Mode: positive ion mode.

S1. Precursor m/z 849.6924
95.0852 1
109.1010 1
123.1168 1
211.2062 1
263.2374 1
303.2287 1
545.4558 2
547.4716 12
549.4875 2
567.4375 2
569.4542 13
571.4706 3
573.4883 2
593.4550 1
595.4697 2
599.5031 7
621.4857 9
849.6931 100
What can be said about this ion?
Ion formula probably C53H94NaO6+. Retention time: 1602 s.
Assigned peaks: m/z 95.0852 C7H11+ | m/z 109.1010 C8H13+ | m/z 123.1168 C9H15+ | m/z 211.2062 C14H27O+ | m/z 263.2374 C18H31O+ | m/z 303.2287 C18H32NaO2+ | m/z 545.4558 C35H61O4+ | m/z 547.4716 C35H63O4+ | m/z 549.4875 C35H65O4+ | m/z 567.4375 C35H60NaO4+ | m/z 573.4883 C37H65O4+ | m/z 593.4550 C37H62NaO4+ | m/z 599.5031 C39H67O4+ | m/z 621.4857 C39H66NaO4+ | m/z 849.6931 C53H94NaO6+ precursor

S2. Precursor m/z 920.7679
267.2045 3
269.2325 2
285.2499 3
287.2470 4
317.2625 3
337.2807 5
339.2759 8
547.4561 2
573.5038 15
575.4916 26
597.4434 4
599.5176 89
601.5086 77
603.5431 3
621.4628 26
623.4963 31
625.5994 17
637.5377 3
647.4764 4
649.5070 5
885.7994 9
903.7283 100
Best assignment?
Composition C59H102NO6+; not identified further. Retention time: 1605 s.

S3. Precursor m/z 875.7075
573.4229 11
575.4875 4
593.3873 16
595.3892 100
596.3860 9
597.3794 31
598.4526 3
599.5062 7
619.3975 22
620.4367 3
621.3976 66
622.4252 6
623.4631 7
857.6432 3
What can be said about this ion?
Composition C55H96NaO6+; not identified further. This scan alone may not settle the call. Much of the strong signal is not assigned to this ion. Retention time: 1605 s.

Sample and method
Sample origin: Homo sapiens
Instrument: LTQ Velos ETD
Material: blood plasma
Clinical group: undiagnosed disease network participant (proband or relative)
Method: LC-MS/MS lipidomics, positive mode
Title: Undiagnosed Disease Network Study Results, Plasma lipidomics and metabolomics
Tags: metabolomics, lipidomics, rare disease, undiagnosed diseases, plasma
